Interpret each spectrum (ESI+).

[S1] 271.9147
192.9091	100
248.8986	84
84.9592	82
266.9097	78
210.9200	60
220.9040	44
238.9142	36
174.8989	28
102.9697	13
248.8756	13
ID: Reads as inorganic or metal-containing ion. Retention time: 0.7 min.

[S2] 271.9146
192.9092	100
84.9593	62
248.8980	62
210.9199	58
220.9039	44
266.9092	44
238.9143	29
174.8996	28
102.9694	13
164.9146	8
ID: Reads as inorganic or metal-containing ion. Retention time: 1.2 min.

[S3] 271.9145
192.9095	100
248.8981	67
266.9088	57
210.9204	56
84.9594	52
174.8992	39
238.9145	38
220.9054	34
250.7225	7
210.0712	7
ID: Reads as inorganic or metal-containing ion. Retention time: 2.3 min.

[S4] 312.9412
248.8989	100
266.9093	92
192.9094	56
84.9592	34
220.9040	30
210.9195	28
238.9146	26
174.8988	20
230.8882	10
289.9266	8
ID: Reads as inorganic or metal-containing ion. Retention time: 3.1 min.

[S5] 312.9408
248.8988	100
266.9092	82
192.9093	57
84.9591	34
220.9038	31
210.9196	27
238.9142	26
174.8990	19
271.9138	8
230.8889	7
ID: Reads as inorganic or metal-containing ion. Retention time: 4.0 min.

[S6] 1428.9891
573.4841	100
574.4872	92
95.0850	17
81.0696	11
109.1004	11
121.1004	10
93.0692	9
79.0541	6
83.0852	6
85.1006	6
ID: By mass alone: 121.1004 C9H13+, 109.1004 C8H13+, 95.0850 C7H11+, 93.0692 C7H9+, 85.1006 C6H13+, 83.0852 C6H11+, 81.0696 C6H9+, 79.0541 C6H7+. Retention time: 5.2 min.

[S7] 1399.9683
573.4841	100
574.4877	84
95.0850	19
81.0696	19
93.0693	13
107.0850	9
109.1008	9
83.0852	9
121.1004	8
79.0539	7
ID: Composition C76H141N2O16P2+; not identified further. This ion alone may not settle the call. Some main peaks are unassigned, so the spectrum may be mixed. Retention time: 5.3 min.

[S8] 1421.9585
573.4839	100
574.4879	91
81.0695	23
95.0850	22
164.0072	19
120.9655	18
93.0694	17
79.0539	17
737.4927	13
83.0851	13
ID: By mass alone: 95.0850 C7H11+, 93.0694 C7H9+, 83.0851 C6H11+, 81.0695 C6H9+, 79.0539 C6H7+. Retention time: 5.3 min.

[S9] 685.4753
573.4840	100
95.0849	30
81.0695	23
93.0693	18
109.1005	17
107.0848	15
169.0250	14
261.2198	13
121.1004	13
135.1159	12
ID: Tentatively CCC=CCC=CCC=CCCCCCCCC(=O)OC(COC(=O)CCCCCCCCCCCCCCC)COP(=O)(O)OC or a related isomer (C38H69O8P, [M+H]+). Retention time: 5.5 min.
Ranked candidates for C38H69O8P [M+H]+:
- CCC=CCC=CCC=CCCCCCCCC(=O)OC(COC(=O)CCCCCCCCCCCCCCC)COP(=O)(O)OC 0.56
- CCC=CCC=CCC=CCCCCCCCC(=O)OCC(COP(=O)(O)OC)OC(=O)CCCCCCCCCCCCCCC (in silico) 0.05
- not listed 0.39
Fragment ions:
- 573.4840 = C37H65O4+
- 261.2198 = C18H29O+
- 169.0250 = C4H10O5P+
- 135.1159 = C10H15+
- 121.1004 = C9H13+
- 109.1005 = C8H13+
- 107.0848 = C8H11+
- 95.0849 = C7H11+
- 93.0693 = C7H9+
- 81.0695 = C6H9+

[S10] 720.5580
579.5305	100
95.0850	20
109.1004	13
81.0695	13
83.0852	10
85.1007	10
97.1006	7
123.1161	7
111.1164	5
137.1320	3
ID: Tentative formulas, best first: C39H78NO10+ (90% of fragment height). Under C39H78NO10+: peaks explained: 579.5305 C37H71O4+, 123.1161 C9H15+, 111.1164 C8H15+, 109.1004 C8H13+, 97.1006 C7H13+, 95.0850 C7H11+, 85.1007 C6H13+, 83.0852 C6H11+, 81.0695 C6H9+. Retention time: 5.5 min.

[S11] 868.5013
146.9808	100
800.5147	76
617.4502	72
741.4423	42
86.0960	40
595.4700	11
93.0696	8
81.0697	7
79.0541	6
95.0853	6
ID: By mass alone: 95.0853 C7H11+, 93.0696 C7H9+, 86.0960 C5H12N+, 81.0697 C6H9+, 79.0541 C6H7+. Possible markers: 86.0960 (leucine or isoleucine immonium). Retention time: 5.5 min.

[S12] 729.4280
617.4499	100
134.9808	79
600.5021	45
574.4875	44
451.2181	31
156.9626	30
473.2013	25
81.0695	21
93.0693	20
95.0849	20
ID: By mass alone: 95.0849 C7H11+, 93.0693 C7H9+, 81.0695 C6H9+. Retention time: 5.6 min.

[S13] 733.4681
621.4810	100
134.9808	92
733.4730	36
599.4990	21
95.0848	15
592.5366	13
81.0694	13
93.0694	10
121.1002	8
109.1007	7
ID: By mass alone: 121.1002 C9H13+, 109.1007 C8H13+, 95.0848 C7H11+, 93.0694 C7H9+, 81.0694 C6H9+. Retention time: 5.7 min.

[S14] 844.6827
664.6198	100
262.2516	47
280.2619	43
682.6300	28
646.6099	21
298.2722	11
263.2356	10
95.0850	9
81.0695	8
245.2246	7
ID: A weak lead: HexCer 42:1;O4, C48H93NO10, [M+H]+. Retention time: 5.7 min.
Fragment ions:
- 682.6300 = C42H84NO5+
- 664.6198 = C42H82NO4+
- 646.6099 = C42H80NO3+
- 298.2722 = C18H36NO2+
- 280.2619 = C18H34NO+
- 263.2356 = C18H31O+
- 262.2516 = C18H32N+
- 245.2246 = C18H29+
- 95.0850 = C7H11+
- 81.0695 = C6H9+

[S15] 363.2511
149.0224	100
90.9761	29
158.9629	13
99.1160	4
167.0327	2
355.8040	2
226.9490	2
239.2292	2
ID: Tentatively Diheptyl phthalate, CCCCCCCOC(=O)c1ccccc1C(=O)OCCCCCCC or a related isomer (C22H34O4, [M+H]+). Retention time: 5.7 min.
Ranked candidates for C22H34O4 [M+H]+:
- Diheptyl phthalate, CCCCCCCOC(=O)c1ccccc1C(=O)OCCCCCCC 0.56
- Diisoheptyl phthalate, CC(C)CCCCOC(=O)c1ccccc1C(=O)OCCCCC(C)C 0.12
- bis(2-ethylpentyl) benzene-1,2-dicarboxylate, CCCC(CC)COC(=O)c1ccccc1C(=O)OCC(CC)CCC 0.04
- bis(2,4-dimethylpentan-3-yl) benzene-1,2-dicarboxylate, CC(C)C(OC(=O)c1ccccc1C(=O)OC(C(C)C)C(C)C)C(C)C 0.03
- not listed 0.25
Fragment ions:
- 149.0224 = C8H5O3+

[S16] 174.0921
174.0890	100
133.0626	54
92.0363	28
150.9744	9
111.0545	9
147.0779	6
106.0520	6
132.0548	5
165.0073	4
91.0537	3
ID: By mass alone: 91.0537 C7H7+. Retention time: 5.7 min.

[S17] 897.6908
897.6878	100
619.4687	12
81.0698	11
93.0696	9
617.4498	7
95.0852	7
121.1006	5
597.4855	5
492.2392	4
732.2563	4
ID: Likely formula C57H94O6 ([M+Na]+, ion C57H94NaO6+). Likely class: Glycerolipids. Retention time: 5.9 min.
Fragment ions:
- 897.6878 = C57H94NaO6+ precursor
- 619.4687 = C41H63O4+
- 617.4498 = C39H62NaO4+
- 597.4855 = C39H65O4+
- 121.1006 = C9H13+
- 95.0852 = C7H11+
- 93.0696 = C7H9+
- 81.0698 = C6H9+

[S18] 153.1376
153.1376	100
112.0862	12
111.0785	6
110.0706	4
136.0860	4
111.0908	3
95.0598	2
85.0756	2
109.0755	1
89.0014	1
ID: Ion formula probably C9H17N2+. This spectrum alone may not be enough to confirm it. Retention time: 6.1 min.

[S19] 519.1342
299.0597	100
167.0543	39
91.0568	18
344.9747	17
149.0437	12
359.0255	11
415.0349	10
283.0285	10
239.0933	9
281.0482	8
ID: Reads as siloxane background ion. Retention time: 6.3 min.

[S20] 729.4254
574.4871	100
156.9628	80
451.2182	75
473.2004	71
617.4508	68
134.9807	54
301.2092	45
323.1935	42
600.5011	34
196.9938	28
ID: No confident match or formula. Retention time: 6.3 min.

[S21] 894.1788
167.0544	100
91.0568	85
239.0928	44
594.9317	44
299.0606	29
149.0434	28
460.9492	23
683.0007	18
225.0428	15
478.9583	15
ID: Reads as siloxane background ion. Retention time: 6.5 min.

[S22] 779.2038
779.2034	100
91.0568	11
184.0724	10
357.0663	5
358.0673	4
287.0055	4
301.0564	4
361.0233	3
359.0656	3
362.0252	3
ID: No confident match or formula. Retention time: 6.7 min.

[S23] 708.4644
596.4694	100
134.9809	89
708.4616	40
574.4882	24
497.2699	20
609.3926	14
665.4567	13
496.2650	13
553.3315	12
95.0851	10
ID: By mass alone: 95.0851 C7H11+. Retention time: 6.7 min.

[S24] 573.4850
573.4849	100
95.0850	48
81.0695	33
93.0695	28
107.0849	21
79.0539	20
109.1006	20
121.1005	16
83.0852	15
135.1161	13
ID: Tentative formulas, best first: C37H65O4+ (97% of fragment height). Under C37H65O4+: fragment formulas: 135.1161 C10H15+, 121.1005 C9H13+, 109.1006 C8H13+, 107.0849 C8H11+, 95.0850 C7H11+, 93.0695 C7H9+, 83.0852 C6H11+, 81.0695 C6H9+, 79.0539 C6H7+. Retention time: 7.1 min.

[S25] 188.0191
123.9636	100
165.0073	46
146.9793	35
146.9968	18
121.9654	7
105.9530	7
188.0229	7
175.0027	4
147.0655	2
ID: Reads as inorganic or metal-containing ion. Retention time: 7.1 min.

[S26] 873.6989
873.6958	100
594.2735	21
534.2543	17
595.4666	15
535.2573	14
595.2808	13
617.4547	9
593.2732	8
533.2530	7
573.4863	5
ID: No annotation. Retention time: 7.3 min.

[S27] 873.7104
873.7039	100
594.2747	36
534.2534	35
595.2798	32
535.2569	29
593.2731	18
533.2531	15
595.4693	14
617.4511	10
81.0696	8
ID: By mass alone: 81.0696 C6H9+. Retention time: 7.3 min.

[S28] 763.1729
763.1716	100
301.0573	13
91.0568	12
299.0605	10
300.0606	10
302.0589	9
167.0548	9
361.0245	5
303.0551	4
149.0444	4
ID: Unassigned. Retention time: 7.6 min.

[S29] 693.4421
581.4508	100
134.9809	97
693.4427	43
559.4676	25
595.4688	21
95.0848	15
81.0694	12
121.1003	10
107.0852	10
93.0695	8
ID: Composition C37H67NaO8P+; not identified further. Retention time: 7.7 min.
Fragment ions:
- 693.4427 = C37H67NaO8P+ precursor
- 134.9809 = CH5NaO4P+
- 121.1003 = C9H13+
- 107.0852 = C8H11+
- 95.0848 = C7H11+
- 93.0695 = C7H9+
- 81.0694 = C6H9+

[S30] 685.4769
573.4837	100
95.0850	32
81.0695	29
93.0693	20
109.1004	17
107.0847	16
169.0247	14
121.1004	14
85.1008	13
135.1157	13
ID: Tentatively CCC=CCC=CCC=CCCCCCCCC(=O)OC(COC(=O)CCCCCCCCCCCCCCC)COP(=O)(O)OC or a related isomer (C38H69O8P, [M+H]+). Retention time: 7.7 min.
Ranked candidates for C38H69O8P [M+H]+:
- CCC=CCC=CCC=CCCCCCCCC(=O)OC(COC(=O)CCCCCCCCCCCCCCC)COP(=O)(O)OC 0.56
- CCC=CCC=CCC=CCCCCCCCC(=O)OCC(COP(=O)(O)OC)OC(=O)CCCCCCCCCCCCCCC (in silico) 0.05
- not listed 0.39
Fragment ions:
- 573.4837 = C37H65O4+
- 169.0247 = C4H10O5P+
- 135.1157 = C10H15+
- 121.1004 = C9H13+
- 109.1004 = C8H13+
- 107.0847 = C8H11+
- 95.0850 = C7H11+
- 93.0693 = C7H9+
- 85.1008 = C6H13+
- 81.0695 = C6H9+

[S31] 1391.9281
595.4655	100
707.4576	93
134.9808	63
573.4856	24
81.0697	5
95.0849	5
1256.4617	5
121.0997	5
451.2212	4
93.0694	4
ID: Composition C76H138NaO16P2+; not identified further. This ion alone may not settle the call. Some main peaks are unassigned, so the spectrum may be mixed. Retention time: 7.7 min.

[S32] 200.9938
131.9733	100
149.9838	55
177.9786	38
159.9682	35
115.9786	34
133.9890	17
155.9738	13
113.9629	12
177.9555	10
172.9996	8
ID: Reads as inorganic or metal-containing ion. Retention time: 7.8 min.

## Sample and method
Acquired on: Q Exactive
Run details: run type: blank
Study: Bacterized roots 3 (missing samples)
